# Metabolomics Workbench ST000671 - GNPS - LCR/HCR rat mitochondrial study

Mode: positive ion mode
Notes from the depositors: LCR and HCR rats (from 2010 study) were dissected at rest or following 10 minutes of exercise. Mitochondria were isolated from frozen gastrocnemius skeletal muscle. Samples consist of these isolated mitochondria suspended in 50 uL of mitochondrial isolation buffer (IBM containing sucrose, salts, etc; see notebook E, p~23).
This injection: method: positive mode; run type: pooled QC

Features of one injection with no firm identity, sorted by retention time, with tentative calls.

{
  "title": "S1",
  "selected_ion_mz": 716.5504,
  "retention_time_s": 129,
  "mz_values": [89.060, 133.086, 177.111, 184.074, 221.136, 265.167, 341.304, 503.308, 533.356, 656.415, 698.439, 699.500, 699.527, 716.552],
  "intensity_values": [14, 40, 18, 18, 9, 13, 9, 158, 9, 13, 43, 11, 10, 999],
  "ann": ["C4H9O2+", "C6H13O3+", "", "C9H12O4+•", "", "", "C21H41O3+", "C22H47O12+", "", "", "", "", "C36H75O12+ loss of NH3", "precursor"]
}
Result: Tentative composition C36H78NO12+. This spectrum alone may not be enough to confirm it.
Possible structures for C36H74O12 [M+NH4]+ (probability): CCCCCCCCCCCCCCOCCOCCOCCOCCOCCOCCOCCOCCOCCOCCOCCO: 20%; other: 80%

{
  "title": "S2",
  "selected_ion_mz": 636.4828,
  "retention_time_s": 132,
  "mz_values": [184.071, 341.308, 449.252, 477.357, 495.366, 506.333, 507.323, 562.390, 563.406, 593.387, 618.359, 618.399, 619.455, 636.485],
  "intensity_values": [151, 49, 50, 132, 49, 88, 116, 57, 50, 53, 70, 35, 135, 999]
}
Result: Precursor loses NH3 to 619.455. No confident formula. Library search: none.

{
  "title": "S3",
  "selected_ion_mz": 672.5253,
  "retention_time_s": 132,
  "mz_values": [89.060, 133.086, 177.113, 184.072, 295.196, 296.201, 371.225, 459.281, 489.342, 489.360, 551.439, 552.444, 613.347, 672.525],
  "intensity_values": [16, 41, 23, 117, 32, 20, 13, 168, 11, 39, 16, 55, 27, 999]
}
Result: Low-mass fragments fit 133.086 C6H13O3+, 89.060 C4H9O2+. Commonly read as 133.086 (polyethylene glycol unit), though other structures fit. No confident formula. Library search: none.

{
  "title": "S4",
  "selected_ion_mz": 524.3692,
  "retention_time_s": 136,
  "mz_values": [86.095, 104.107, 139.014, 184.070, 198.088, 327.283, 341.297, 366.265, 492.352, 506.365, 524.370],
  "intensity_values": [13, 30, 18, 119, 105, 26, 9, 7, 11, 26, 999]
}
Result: Tentative composition C26H55NO7P+. This scan alone may not settle the call.

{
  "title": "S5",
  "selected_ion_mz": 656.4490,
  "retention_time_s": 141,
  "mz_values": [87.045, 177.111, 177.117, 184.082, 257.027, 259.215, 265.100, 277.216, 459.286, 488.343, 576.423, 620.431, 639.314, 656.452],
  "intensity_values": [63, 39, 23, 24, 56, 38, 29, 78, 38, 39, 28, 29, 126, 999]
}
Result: Precursor loses 2 H2O to 620.431. Low-mass fragments fit 87.045 C4H7O2+. No confident formula. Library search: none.

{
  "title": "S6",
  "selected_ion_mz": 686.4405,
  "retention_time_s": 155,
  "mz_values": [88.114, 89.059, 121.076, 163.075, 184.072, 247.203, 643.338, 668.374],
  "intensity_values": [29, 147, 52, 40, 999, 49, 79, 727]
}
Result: Low-mass fragments fit 121.076 C7H9N2+, 89.059 C4H9O2+. No confident formula. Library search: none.

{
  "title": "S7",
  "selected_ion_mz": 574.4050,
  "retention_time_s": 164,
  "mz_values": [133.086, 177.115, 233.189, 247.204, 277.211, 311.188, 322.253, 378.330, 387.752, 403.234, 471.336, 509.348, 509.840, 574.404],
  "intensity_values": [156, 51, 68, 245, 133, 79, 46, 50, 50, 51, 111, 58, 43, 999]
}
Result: No confident formula. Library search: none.

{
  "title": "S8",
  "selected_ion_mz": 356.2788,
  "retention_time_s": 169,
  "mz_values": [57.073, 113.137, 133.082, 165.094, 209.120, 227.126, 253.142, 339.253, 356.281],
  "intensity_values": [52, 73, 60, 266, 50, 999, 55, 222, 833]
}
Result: Tentative composition C20H38NO4+. This scan alone may not settle the call.

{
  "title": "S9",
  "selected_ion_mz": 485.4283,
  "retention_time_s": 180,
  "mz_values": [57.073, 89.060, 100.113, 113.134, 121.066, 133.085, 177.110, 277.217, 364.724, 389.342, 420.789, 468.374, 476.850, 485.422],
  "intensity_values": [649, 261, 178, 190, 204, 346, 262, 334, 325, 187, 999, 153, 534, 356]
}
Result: Low-mass fragments fit 100.113 C6H14N+, 89.060 C4H9O2+. Commonly read as 89.060 (polyethylene glycol unit), though other structures fit. No confident formula. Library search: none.

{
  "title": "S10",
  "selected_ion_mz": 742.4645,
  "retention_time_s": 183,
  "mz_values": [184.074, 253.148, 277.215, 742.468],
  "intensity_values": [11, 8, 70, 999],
  "ann": ["C5H15NO4P+", "", "C18H29O2+", "precursor"]
}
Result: Likely the lipid PS 33:4 (C39H68NO10P, [M+H]+).

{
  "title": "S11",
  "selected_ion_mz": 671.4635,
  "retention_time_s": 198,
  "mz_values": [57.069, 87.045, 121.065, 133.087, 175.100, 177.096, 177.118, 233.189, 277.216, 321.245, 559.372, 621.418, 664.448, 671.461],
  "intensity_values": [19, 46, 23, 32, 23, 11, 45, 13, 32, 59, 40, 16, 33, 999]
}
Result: Low-mass fragments fit 133.087 C6H13O3+, 121.065 C8H9O+, 87.045 C4H7O2+, 57.069 C4H9+. Commonly read as 133.087 (polyethylene glycol unit), though other structures fit. No confident formula. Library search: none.

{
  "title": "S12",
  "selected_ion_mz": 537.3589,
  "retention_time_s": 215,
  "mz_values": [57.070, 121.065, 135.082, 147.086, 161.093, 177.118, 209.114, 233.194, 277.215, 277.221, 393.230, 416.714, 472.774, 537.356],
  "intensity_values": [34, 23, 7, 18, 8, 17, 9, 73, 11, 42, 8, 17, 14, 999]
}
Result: Low-mass fragments fit 135.082 C9H11O+, 57.070 C4H9+. No confident formula. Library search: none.

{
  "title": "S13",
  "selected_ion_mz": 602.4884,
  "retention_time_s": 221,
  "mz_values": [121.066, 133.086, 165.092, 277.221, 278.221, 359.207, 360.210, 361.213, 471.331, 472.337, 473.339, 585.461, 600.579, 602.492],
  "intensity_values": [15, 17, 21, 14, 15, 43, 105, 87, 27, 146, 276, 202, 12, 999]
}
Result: Tentative composition C34H66NO7+. What was isolated is the M+2 isotope of that ion.

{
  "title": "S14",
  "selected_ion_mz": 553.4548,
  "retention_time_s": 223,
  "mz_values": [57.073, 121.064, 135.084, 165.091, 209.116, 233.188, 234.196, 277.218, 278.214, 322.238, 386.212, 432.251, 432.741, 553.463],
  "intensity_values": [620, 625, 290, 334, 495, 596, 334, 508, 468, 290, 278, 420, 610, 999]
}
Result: Tentative composition C32H61N2O5+. This ion alone may not settle the call.

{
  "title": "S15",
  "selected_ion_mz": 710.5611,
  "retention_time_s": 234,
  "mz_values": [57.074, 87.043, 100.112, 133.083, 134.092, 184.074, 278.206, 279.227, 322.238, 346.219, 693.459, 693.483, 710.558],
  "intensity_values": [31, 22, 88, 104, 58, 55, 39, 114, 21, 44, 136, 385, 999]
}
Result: Low-mass fragments fit 100.112 C6H14N+, 87.043 C4H7O2+. No confident formula. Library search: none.

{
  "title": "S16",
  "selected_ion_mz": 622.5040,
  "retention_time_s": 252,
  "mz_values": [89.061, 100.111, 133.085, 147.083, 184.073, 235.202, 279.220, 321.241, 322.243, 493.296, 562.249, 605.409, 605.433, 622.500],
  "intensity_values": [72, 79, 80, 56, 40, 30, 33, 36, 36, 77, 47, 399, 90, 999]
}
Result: Low-mass fragments fit 100.111 C6H14N+, 89.061 C4H9O2+. Commonly read as 89.061 (polyethylene glycol unit), though other structures fit. No confident formula. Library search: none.

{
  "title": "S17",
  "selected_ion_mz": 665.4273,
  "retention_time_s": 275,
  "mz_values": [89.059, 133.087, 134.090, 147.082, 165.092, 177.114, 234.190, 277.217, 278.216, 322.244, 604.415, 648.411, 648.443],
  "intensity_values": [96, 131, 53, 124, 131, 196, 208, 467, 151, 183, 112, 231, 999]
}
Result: Low-mass fragments fit 165.092 C10H13O2+, 133.087 C6H13O3+, 89.059 C4H9O2+. No confident formula. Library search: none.

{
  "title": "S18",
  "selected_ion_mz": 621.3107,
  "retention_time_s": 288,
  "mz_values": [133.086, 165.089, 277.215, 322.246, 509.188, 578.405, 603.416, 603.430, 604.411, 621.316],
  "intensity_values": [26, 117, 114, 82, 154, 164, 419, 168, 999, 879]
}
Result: The ion is C33H51O7P2+. This scan alone may not settle the call.

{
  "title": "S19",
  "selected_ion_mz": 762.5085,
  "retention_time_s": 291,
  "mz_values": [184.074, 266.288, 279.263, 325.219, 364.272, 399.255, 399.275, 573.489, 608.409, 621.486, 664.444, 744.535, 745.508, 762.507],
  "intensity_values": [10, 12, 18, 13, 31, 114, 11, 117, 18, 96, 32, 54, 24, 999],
  "ann": ["", "", "", "", "", "C25H35O4+", "", "", "", "", "", "", "", "precursor"]
}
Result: Tentative composition C41H74NNaO8P+. This ion alone may not settle the call.

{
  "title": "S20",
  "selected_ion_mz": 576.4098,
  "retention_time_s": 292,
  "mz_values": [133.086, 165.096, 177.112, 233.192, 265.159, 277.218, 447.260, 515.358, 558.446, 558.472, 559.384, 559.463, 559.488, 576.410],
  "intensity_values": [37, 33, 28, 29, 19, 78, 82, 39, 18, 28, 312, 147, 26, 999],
  "ann": ["C6H13O3+", "", "C8H17O4+", "", "C19H21O+", "C18H29O2+", "C22H39O9+", "C28H51O8+ loss of C2H7NO", "", "", "C30H55O9+ loss of NH3", "", "", "precursor"]
}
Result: Tentative composition C30H58NO9+. This spectrum alone may not be enough to confirm it.
Possible structures for C30H54O9 [M+NH4]+ (probability): Anapoe-X-114, CC(C)(C)CC(C)(C)c1ccc(OCCOCCOCCOCCOCCOCCOCCOCCO)cc1: 28%; CCCCCCCCc1ccc(OCCOCCOCCOCCOCCOCCOCCOCCO)cc1: 19%; other: 53%

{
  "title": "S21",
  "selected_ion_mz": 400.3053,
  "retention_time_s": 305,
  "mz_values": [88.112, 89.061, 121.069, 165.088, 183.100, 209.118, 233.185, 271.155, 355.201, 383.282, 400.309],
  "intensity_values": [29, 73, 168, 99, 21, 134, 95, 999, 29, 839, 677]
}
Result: Formula candidates: C22H42NO5+ (59% of fragment height). The first would be C22H38O5 as [M+NH4]+. Assuming C22H42NO5+: main product ions: 383.282 C22H39O5+, 271.155 C14H23O5+, 209.118 C12H17O3+. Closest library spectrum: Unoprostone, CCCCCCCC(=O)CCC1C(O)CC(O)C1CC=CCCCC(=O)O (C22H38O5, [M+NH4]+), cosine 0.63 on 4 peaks; too weak to name it.

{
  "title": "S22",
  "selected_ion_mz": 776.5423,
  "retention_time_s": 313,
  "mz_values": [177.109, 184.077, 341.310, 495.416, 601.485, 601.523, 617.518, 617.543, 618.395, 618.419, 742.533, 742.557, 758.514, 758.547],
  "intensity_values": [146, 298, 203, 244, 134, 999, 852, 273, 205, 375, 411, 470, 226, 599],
  "ann": ["", "C12H10NO+", "C24H39N+•", "C27H60O5P+", "C38H65O5+", "", "C39H69O5+", "", "", "", "", "", "C41H75O10P+•", ""]
}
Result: Tentatively the lipid PS 35:1 (C41H78NO10P, [M+H]+).

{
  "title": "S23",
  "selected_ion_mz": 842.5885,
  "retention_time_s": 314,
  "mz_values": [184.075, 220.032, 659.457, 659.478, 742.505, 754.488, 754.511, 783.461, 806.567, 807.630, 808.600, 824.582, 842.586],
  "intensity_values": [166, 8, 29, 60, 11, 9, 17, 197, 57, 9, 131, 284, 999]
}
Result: Precursor loses H2O to 824.582, H2S to 808.600, 2 H2O to 806.567. No confident formula. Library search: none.

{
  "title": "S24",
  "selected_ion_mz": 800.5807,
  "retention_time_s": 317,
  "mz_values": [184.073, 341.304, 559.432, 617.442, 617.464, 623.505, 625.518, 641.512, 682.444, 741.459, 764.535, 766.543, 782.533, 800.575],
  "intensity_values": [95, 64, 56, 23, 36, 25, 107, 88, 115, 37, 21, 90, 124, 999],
  "ann": ["C5H15NO4P+", "C21H41O3+", "", "", "", "", "", "", "", "", "C44H77O8P+•", "C43H77NO8P+ loss of CH6O", "", "precursor"]
}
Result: Tentative composition C44H83NO9P+.

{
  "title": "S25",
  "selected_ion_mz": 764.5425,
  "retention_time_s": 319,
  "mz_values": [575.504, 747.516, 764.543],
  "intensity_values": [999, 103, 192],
  "ann": ["C37H67O4+", "C40H76O10P+ loss of NH3", "precursor"]
}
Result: Tentative composition C40H79NO10P+. Class: Glycerophospholipids.

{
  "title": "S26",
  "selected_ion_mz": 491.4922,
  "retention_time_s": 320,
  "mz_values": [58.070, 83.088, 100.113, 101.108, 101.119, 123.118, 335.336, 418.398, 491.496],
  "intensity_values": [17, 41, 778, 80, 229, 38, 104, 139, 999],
  "ann": ["", "", "C6H14N+", "C5H13N2+", "", "", "", "", "precursor"]
}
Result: Ion C32H63N2O+, likely [M+H]+ of C32H62N2O; structure open.
Possible structures for C32H62N2O [M+H]+ (probability): CCCCCCCCC=CCCCCCCCCCCCCC(=O)NC1CC(C)(C)NC(C)(C)C1 (in silico): 13%; other: 87%

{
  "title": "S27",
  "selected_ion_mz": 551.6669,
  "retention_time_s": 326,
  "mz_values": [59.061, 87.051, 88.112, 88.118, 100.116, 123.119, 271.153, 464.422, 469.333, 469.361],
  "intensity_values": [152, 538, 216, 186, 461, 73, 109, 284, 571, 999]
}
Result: Low-mass fragments fit 88.112 C5H14N+, 59.061 C2H7N2+. No confident formula. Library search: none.

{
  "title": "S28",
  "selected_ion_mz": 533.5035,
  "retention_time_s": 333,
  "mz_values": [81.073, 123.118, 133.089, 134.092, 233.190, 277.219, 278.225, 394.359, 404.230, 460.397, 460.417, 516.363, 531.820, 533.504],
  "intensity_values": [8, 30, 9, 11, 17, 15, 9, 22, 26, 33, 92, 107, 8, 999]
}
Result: Low-mass fragments fit 123.118 C9H15+. No confident formula. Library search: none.

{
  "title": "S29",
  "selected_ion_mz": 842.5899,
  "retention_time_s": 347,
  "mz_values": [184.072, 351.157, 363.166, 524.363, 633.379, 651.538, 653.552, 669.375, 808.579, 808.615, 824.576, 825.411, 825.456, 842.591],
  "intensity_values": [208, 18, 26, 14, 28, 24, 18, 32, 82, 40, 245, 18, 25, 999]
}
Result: Tentative composition C46H85NO10P+. This spectrum alone may not be enough to confirm it.
